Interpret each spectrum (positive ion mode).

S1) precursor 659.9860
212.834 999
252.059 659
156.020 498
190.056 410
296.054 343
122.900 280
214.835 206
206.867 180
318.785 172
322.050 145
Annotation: Reads as inorganic or metal-containing ion. This scan alone may not settle the call. (p = 0.78). Retention time: 0.3 min.

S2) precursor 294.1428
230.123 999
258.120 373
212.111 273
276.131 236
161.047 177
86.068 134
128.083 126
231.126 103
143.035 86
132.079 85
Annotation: Neutral losses: H2O to 276.131. Retention time: 0.4 min.

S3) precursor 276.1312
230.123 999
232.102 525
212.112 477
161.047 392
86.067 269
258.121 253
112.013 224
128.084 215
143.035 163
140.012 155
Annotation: Neutral losses: H2O to 258.121. Retention time: 0.4 min.

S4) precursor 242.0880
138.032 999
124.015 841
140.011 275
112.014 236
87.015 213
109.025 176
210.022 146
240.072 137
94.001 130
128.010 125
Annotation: No annotation. Retention time: 0.5 min.

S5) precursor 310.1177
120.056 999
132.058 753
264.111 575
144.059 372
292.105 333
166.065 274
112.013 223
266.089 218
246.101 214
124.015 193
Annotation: Neutral losses: CH2O2 to 264.111, CH2O2 + H2O to 246.101. Retention time: 0.6 min.

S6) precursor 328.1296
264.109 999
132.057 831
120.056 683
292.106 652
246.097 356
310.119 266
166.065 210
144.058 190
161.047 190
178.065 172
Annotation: Neutral losses: H2O to 310.119. Retention time: 0.6 min.

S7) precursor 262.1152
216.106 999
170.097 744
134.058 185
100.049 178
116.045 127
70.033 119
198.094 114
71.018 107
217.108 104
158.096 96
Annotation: No confident match or formula. Retention time: 0.8 min.

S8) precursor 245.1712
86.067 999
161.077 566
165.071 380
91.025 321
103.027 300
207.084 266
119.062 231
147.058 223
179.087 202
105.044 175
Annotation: No annotation. Retention time: 2.4 min.

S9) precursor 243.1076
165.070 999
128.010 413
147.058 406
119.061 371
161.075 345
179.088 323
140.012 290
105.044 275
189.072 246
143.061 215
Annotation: Not annotated. Retention time: 2.4 min.

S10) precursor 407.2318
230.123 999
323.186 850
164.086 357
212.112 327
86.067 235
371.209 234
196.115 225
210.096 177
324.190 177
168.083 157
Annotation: Neutral losses: 2 H2O to 371.209. Retention time: 2.5 min.

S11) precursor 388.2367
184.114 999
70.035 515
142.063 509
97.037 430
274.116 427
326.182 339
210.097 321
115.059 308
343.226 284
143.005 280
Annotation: Unassigned. Retention time: 2.6 min.

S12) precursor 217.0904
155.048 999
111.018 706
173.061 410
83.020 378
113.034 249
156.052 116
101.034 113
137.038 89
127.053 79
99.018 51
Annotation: By mass alone: 111.018 C4H3N2O2+. Retention time: 2.8 min.

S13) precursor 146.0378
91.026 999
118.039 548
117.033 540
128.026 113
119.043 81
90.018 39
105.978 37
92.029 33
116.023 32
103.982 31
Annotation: Neutral losses: H2O to 128.026. Retention time: 2.9 min.

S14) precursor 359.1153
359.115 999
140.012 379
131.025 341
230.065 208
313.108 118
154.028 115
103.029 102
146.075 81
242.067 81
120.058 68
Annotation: Neutral losses: CH2O2 to 313.108. Retention time: 3.0 min.

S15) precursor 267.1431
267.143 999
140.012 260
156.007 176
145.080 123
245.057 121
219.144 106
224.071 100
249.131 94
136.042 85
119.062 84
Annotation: Neutral losses: H2O to 249.131. Retention time: 3.0 min.

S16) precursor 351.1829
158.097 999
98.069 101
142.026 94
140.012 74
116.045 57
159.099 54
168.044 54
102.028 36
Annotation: Best ion formula, uncertain: C20H23N4O2+. (p = 0.57). Retention time: 3.0 min.
Annotated peaks: 168.044 = C11H6NO+; 158.097 = C11H12N+; 116.045 = C3H6N3O2+

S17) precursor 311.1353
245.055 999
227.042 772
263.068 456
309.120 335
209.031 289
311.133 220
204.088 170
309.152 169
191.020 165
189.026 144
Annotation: No confident match or formula. Retention time: 3.1 min.

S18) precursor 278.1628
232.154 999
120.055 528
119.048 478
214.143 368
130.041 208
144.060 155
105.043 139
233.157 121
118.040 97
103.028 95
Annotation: By mass alone: 120.055 C6H6N3+, 118.040 C6H4N3+. Retention time: 3.3 min.

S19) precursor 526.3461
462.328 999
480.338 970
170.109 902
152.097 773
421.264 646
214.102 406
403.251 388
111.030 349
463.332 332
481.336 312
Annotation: Neutral losses: CH2O2 to 480.338, CH2O2 + H2O to 462.328. Retention time: 3.4 min.

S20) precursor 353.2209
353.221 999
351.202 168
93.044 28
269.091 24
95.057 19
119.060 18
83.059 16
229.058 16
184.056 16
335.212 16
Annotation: Best ion formula, uncertain: C20H30N2NaO2+. This scan alone may not settle the call. Retention time: 3.8 min.

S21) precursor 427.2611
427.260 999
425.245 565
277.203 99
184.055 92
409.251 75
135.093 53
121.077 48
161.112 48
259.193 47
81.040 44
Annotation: Neutral losses: H2O to 409.251. Retention time: 3.9 min.

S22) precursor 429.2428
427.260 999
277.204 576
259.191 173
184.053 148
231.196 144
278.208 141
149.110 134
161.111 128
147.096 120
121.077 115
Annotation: No confident match or formula. Retention time: 3.9 min.

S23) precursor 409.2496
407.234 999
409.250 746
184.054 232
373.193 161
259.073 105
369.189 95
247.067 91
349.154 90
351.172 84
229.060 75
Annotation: Best ion formula, uncertain: C25H33N2O3+. Retention time: 3.9 min.

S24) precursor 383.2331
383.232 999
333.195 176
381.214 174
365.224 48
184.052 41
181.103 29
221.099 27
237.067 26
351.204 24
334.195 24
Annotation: Best ion formula, uncertain: C23H31N2O3+. Retention time: 4.0 min.

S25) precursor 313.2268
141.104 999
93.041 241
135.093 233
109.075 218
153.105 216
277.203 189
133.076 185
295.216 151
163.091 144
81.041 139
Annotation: Neutral losses: H2O to 295.216. By mass alone: 133.076 C8H9N2+, 109.075 C6H9N2+. Retention time: 4.1 min.

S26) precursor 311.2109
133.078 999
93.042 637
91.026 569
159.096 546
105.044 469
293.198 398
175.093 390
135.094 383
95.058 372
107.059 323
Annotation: By mass alone: 107.059 C6H7N2+. Retention time: 4.2 min.

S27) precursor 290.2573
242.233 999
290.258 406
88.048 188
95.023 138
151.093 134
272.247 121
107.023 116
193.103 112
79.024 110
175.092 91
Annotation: Neutral losses: H2O to 272.247. Retention time: 4.3 min.

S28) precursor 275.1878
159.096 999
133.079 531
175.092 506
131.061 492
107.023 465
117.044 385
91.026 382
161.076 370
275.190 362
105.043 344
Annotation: By mass alone: 117.044 C7H5N2+. Retention time: 4.4 min.

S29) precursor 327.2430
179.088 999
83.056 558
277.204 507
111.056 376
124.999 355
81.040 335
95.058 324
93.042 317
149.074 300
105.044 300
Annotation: Best ion formula, uncertain: C21H31N2O+. Much of the strong signal is not assigned to this ion. Retention time: 4.4 min.

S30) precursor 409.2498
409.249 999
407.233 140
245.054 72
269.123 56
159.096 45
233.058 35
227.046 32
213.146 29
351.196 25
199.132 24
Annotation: Best ion formula, uncertain: C25H33N2O3+. Retention time: 4.4 min.

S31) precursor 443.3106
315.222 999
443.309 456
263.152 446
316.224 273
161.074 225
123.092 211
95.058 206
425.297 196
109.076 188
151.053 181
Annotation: Neutral losses: H2O to 425.297. By mass alone: 123.092 C7H11N2+, 109.076 C6H9N2+. Retention time: 4.4 min.

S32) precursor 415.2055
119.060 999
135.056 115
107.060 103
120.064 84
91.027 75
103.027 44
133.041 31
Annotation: By mass alone: 119.060 C7H7N2+, 107.060 C6H7N2+. Retention time: 4.6 min.

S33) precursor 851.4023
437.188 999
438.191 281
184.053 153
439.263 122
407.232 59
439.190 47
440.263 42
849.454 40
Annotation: Best ion formula, uncertain: C48H60NaO12+. This scan alone may not settle the call. (p = 0.77). Retention time: 4.6 min.
Chance of each structure for C24H30O6 [2M+Na]+: Eplerenone, COC(=O)C1CC2=CC(=O)CCC2(C)C23OC2CC2(C)C(CCC24CCC(=O)O4)C13 (0.30); none of these (0.70)

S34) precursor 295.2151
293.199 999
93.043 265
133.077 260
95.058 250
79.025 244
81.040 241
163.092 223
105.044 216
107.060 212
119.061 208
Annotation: By mass alone: 119.061 C7H7N2+, 107.060 C6H7N2+, 105.044 C6H5N2+. Retention time: 4.6 min.

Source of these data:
Species named by the depositors: Several mushrooms species
Acquired on: impact HD
Sample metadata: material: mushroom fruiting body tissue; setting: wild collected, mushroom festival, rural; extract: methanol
Data set: Mount Pisgah Mushrooms 2019 Samples
